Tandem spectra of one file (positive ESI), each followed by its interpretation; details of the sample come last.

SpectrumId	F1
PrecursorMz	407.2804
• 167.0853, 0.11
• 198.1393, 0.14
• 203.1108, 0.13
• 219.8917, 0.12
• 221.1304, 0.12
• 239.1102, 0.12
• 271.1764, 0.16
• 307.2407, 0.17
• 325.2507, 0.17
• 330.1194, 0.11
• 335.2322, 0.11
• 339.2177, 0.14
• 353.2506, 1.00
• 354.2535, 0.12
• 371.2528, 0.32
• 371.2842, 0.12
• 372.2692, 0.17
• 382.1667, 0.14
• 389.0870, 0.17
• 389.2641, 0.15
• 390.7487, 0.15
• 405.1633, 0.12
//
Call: Tentative composition C24H39O5+. It comes off at 217 s.

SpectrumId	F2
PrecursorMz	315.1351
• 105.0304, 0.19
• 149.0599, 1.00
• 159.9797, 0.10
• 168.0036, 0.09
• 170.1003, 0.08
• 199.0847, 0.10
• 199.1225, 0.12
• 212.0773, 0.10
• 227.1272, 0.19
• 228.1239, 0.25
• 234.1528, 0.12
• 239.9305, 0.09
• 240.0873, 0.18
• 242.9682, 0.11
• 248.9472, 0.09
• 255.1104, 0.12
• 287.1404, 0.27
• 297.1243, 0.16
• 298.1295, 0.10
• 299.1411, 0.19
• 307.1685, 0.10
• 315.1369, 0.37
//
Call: Likely formula C17H18N2O4 ([M+H]+, ion C17H19N2O4+). This scan alone may not settle the call. It comes off at 230 s.
Annotated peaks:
105.0304 C2H5N2O3+
149.0599 C9H9O2+ (C8H10N2O2 lost)
199.0847 C9H13NO4+•
199.1225 C13H15N2+ (C4H4O4 lost)
287.1404 C16H19N2O3+ (CO lost)
297.1243 C17H17N2O3+ (H2O lost)
315.1369 precursor

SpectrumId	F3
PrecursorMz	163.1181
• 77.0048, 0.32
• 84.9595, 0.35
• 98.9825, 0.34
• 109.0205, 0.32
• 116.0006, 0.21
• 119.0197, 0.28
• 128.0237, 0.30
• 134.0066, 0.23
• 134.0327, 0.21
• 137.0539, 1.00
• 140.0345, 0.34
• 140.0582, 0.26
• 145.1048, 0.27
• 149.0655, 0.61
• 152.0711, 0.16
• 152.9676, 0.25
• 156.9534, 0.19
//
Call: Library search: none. Formula: undetermined. It comes off at 227 s.

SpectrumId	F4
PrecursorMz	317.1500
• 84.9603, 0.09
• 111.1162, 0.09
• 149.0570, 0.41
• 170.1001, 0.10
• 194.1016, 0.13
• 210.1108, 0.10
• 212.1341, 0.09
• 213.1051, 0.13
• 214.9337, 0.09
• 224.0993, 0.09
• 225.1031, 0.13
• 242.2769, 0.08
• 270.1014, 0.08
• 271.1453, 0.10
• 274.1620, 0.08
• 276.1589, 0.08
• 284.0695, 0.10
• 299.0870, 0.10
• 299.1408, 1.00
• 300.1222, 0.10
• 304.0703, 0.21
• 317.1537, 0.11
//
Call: Likely formula C17H20N2O4 ([M+H]+, ion C17H21N2O4+). It comes off at 223 s.

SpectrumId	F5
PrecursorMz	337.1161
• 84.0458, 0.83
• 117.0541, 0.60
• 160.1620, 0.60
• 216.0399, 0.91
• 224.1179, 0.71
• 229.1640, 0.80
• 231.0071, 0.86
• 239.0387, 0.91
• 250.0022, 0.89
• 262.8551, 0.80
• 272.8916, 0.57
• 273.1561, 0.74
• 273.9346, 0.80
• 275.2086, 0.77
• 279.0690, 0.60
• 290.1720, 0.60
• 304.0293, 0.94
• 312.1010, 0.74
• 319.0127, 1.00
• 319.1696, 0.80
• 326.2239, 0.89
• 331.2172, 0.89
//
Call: Tentative composition C17H18N2NaO4+. Another ion of the same compound would help confirm this. It comes off at 226 s.

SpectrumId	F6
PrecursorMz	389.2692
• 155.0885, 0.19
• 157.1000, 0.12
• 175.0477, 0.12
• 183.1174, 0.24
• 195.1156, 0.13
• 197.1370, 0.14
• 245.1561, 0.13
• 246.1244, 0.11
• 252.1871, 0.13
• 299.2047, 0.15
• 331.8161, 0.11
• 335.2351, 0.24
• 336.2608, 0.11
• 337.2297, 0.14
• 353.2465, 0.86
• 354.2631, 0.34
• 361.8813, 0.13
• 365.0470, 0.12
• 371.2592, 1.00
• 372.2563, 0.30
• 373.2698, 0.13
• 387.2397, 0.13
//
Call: Likely formula C24H36O4 ([M+H]+, ion C24H37O4+). It comes off at 218 s.

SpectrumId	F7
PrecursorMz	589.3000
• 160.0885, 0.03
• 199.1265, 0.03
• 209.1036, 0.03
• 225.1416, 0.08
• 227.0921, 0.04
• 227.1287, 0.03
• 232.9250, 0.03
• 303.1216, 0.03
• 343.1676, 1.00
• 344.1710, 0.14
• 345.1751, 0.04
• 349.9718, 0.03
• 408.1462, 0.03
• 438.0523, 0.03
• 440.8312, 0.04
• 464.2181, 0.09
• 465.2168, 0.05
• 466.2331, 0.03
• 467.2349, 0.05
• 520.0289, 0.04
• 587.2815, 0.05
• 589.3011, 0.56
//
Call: Tentative composition C33H41N4O6+. Likely class: Tetrapyrroles and derivatives. It comes off at 222 s.
Annotated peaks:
343.1676 C22H21N3O+•
464.2181 C26H30N3O5+ (C7H11NO lost)
465.2168 C30H29N2O3+ (C3H12N2O3 lost)
467.2349 C30H31N2O3+ (C3H10N2O3 lost)
589.3011 precursor
Ranked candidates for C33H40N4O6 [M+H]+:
C=CC1=C(C)C(CC2=NC(=Cc3[nH]c(CC4NC(=O)C(C)=C4CC)c(C)c3CCC(=O)O)C(CCC(=O)O)=C2C)NC1=O: 50%
not listed: 50%

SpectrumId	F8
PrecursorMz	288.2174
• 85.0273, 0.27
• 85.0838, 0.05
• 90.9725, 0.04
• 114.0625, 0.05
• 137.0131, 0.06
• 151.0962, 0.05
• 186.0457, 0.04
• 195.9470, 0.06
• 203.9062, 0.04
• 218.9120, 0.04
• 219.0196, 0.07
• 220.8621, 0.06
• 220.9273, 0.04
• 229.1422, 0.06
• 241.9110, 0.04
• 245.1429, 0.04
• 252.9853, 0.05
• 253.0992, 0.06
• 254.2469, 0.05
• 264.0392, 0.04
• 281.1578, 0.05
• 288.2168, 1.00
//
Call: Tentative composition C15H30NO4+. It comes off at 215 s.

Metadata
Sample origin: Homo sapiens
MS platform: impact
Preparation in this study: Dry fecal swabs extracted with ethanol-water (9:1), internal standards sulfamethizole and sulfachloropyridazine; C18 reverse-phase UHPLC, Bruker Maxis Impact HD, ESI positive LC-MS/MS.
Clinical group: healthy
Extract: ethanol-water (9:1)
Method: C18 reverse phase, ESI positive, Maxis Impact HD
Time: day 18
Material: feces
Project: Malawi Legume Study
Repository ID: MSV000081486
